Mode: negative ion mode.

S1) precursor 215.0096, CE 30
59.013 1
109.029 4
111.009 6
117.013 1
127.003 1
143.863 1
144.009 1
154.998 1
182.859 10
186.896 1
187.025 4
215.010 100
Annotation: Tentative composition C10H3N2O4-. This scan alone may not settle the call. Retention 13.1 min.

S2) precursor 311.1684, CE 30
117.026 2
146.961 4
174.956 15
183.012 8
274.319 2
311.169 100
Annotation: Tentative composition C17H27O3S-. Retention 13.1 min.

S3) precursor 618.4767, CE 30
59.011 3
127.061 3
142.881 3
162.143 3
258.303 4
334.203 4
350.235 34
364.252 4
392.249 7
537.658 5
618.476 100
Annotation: Likely formula C34H69NO6S ([M-H]-, ion C34H68NO6S-). Retention 13.1 min.

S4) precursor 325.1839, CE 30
138.916 2
183.013 7 C8H7O3S-
325.184 100 C18H29O3S- (precursor)
Annotation: Likely formula C18H30O3S ([M-H]-, ion C18H29O3S-). Class: Benzene and substituted derivatives. This scan alone may not settle the call. Retention 13.2 min.
Candidates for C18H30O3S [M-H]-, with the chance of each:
  Dodecylbenzenesulfonic acid, CCCCCCCCCCCCc1ccc(S(=O)(=O)O)cc1, p=28%
  4-dodecan-3-ylbenzenesulfonic acid, CCCCCCCCCC(CC)c1ccc(S(=O)(=O)O)cc1, p=8%
  2-dodecylbenzenesulfonic acid, CCCCCCCCCCCCc1ccccc1S(=O)(=O)O, p=5%
  not listed, p=59%

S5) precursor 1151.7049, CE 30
87.009 100 C3H3O3-
120.906 20
290.088 99 C11H16NO8-
317.917 19
326.208 18
364.169 23 C23H24O4-•
710.691 21
961.983 25
Annotation: [M-H]- of C57H104N2O21; a weak lead is GM3 d18:1/16:0, CCCCCCCCCCCCCC=CC(O)C(COC1OC(CO)C(OC2OC(CO)C(O)C(OC3(C(=O)O)CC(O)C(NC(C)=O)C(C(O)C(O)CO)O3)C2O)C(O)C1O)NC(=O)CCCCCCCCCCCCCCC or something close to it. Class: Sphingolipids. Retention 13.2 min.
Candidates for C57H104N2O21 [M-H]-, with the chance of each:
  GM3 d18:1/16:0, CCCCCCCCCCCCCC=CC(O)C(COC1OC(CO)C(OC2OC(CO)C(O)C(OC3(C(=O)O)CC(O)C(NC(C)=O)C(C(O)C(O)CO)O3)C2O)C(O)C1O)NC(=O)CCCCCCCCCCCCCCC, p=42%
  GM3 d20:1/14:0, CCCCCCCCCCCCCCCC=CC(O)C(COC1OC(CO)C(OC2OC(CO)C(O)C(OC3(C(=O)O)CC(O)C(NC(C)=O)C(C(O)C(O)CO)O3)C2O)C(O)C1O)NC(=O)CCCCCCCCCCCCC, p=9%
  GM3 d20:0/14:1, CCCCC=CCCCCCCCC(=O)NC(COC1OC(CO)C(OC2OC(CO)C(O)C(OC3(C(=O)O)CC(O)C(NC(C)=O)C(C(O)C(O)CO)O3)C2O)C(O)C1O)C(O)CCCCCCCCCCCCCCCCC, p=6%
  GM3 d18:0/16:1, CCCCCCC=CCCCCCCCC(=O)NC(COC1OC(CO)C(OC2OC(CO)C(O)C(OC3(C(=O)O)CC(O)C(NC(C)=O)C(C(O)C(O)CO)O3)C2O)C(O)C1O)C(O)CCCCCCCCCCCCCCC, p=6%
  not listed, p=37%

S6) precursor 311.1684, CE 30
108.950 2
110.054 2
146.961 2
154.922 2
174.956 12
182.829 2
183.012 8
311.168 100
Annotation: Tentative composition C17H27O3S-. This scan alone may not settle the call. Retention 13.2 min.

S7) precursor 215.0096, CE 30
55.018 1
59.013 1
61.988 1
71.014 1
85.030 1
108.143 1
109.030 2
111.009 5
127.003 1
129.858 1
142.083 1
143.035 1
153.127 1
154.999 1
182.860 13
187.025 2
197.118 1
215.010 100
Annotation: Tentative composition C10H3N2O4-. Retention 13.3 min.

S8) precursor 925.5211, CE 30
78.959 87 O3P-
152.996 46 C3H6O5P-
171.006 100 C3H8O6P-
206.212 10
279.232 84 C18H31O2-
281.249 58 C18H33O2-
298.898 8
433.234 10 C21H38O7P-
478.164 11 C27H26O8-•
507.249 10 C20H45O10P2-
824.219 10
Annotation: Tentative composition C45H83O15P2-. This spectrum alone may not be enough to confirm it. Retention 13.3 min.
Candidates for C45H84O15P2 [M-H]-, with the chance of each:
  CCCCCC=CCC=CCCCCCCCC(=O)OCC(O)COP(=O)(O)OCC(O)COP(=O)(O)OCC(O)COC(=O)CCCCCCCCCC=CCCCCCC, p=19%
  CCCCCC=CCC=CCCCCCCCCCC(=O)OCC(O)COP(=O)(O)OCC(O)COP(=O)(O)OCC(O)COC(=O)CCCCCCCC=CCCCCCC, p=3%
  not listed, p=78%

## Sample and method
MS platform: Thermo Q Exactive Orbitrap
Sample: method: negative mode; run type: pooled QC; treatment: Control Diet; material: Heart; chromatography: Reversed phase; Imtakt Cadenza CD-C18 (150 x 2.1mm, 3um); genotype: CHCHD10 S55L Het
Dataset: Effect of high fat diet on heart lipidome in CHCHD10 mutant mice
